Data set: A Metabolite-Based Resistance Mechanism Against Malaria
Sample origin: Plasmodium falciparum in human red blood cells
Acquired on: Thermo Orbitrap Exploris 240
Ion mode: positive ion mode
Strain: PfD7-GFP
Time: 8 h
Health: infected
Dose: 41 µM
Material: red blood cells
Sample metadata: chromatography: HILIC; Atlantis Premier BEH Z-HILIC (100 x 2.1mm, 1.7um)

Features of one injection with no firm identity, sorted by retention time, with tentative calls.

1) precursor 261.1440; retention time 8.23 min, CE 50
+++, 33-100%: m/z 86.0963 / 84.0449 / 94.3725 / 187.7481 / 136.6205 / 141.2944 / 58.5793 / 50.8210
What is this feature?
Composition C11H21N2O5+; not identified further. This scan alone may not settle the call. The spectrum may be mixed.

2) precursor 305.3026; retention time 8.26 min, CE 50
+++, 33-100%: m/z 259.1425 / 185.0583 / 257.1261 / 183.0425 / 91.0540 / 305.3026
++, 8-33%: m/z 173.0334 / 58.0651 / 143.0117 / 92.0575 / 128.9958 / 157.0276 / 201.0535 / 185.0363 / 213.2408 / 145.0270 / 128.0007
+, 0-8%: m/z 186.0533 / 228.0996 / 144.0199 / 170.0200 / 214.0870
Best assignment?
Composition C21H38N+; not identified further. The selected precursor is its M+1 isotope peak. The spectrum may be mixed.

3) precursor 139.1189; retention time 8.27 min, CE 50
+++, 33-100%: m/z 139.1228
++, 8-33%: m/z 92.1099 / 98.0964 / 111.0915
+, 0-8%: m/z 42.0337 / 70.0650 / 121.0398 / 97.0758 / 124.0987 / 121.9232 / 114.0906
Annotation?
No formula scored well. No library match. The spectrum may be mixed.

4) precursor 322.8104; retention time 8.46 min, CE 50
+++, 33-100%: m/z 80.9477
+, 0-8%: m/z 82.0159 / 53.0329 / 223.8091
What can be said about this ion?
Likely inorganic or metal-containing ion.

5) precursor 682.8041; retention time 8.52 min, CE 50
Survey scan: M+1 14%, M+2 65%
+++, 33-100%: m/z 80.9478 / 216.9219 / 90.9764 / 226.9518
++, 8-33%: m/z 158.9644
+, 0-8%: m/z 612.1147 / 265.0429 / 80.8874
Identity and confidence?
Likely inorganic or metal-containing ion.

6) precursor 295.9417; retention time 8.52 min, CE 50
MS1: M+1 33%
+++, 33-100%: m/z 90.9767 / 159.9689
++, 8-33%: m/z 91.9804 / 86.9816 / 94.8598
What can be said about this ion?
Likely inorganic or metal-containing ion.

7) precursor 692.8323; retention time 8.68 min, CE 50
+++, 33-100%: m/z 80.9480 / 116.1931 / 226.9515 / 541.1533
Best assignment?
Likely inorganic or metal-containing ion. This scan alone may not settle the call.

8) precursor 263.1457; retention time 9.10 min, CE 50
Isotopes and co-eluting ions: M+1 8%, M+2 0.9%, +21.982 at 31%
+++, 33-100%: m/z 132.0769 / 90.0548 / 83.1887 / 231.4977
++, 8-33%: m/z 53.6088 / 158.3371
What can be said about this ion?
Composition C8H19N6O4+; not identified further.

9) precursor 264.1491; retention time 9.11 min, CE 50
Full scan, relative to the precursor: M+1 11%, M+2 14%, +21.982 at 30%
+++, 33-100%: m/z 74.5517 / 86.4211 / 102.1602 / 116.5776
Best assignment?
Composition C8H19N6O4+; not identified further. The selected precursor is its M+1 isotope peak.

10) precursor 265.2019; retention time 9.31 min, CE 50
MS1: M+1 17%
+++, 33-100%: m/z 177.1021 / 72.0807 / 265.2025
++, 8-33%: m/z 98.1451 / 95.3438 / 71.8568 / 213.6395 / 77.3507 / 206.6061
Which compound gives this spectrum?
Tentative composition C14H25N4O+.

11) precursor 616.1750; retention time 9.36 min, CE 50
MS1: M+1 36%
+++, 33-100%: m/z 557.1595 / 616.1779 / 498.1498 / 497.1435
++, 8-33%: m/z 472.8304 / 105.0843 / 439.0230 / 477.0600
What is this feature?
Tentative formulas, best first: C35H29F3NO4S+ (71% of fragment height). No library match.

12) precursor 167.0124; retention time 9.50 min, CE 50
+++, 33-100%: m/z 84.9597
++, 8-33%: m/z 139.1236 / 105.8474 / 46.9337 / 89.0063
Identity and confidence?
Likely inorganic or metal-containing ion. The spectrum may be mixed.

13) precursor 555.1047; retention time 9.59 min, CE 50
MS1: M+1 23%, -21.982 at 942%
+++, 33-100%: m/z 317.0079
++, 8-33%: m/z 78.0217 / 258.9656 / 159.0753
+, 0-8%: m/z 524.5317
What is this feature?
No formula scored well. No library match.

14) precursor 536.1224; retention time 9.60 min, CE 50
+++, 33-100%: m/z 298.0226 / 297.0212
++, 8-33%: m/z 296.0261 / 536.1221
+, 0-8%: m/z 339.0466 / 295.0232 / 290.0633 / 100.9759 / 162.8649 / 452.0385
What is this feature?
No formula scored well. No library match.

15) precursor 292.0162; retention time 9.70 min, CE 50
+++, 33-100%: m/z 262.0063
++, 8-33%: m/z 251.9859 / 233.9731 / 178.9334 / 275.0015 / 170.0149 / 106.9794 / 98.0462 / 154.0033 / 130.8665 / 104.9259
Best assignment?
Mass differences fit CH2O to 262.0063. No formula scored well. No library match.

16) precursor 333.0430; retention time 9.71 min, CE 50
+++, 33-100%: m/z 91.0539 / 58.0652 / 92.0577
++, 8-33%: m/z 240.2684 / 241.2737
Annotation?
By mass alone: 91.0539 C7H7+, 58.0652 C3H8N+. Possible markers: 91.0539 (benzyl or tropylium). No formula scored well. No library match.

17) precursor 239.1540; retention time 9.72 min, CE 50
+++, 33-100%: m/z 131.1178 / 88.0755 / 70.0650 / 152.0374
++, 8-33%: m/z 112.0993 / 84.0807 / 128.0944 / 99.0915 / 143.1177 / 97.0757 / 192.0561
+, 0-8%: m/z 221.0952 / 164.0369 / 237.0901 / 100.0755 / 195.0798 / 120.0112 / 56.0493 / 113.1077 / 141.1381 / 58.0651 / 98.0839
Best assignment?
By mass alone: 131.1178 C6H15N2O+, 88.0755 C4H10NO+. No formula scored well. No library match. The spectrum may be mixed.

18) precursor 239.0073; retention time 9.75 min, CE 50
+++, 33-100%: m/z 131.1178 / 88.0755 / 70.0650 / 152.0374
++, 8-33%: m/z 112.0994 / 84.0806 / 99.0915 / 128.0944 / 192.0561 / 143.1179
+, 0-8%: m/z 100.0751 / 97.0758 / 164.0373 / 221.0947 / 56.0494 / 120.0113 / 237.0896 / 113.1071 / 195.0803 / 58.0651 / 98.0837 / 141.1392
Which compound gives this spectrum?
No formula scored well. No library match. The spectrum may be mixed.

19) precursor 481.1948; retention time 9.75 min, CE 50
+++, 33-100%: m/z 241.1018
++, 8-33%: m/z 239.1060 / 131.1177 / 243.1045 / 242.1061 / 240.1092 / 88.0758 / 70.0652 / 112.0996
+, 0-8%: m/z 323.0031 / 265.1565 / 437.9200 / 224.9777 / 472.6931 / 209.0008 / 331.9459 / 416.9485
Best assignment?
Possibly a dimer of the ion at 241.1018. By mass alone: 131.1177 C6H15N2O+, 88.0758 C4H10NO+, 70.0652 C4H8N+. No formula scored well. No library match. The spectrum may be mixed.

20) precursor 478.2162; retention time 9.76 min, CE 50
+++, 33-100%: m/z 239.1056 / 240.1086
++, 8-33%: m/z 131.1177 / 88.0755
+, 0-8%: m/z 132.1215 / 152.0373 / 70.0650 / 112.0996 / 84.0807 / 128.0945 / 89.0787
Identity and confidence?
By mass alone: 131.1177 C6H15N2O+, 88.0755 C4H10NO+, 70.0650 C4H8N+. No formula scored well. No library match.

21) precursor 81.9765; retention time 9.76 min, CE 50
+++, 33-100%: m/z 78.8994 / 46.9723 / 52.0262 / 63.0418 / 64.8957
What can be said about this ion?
Likely inorganic or metal-containing ion. The spectrum may be mixed.

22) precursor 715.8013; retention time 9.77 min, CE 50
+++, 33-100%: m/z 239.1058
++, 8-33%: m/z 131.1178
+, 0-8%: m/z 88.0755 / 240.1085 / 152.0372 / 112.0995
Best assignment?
By mass alone: 131.1178 C6H15N2O+, 88.0755 C4H10NO+. No formula scored well. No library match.
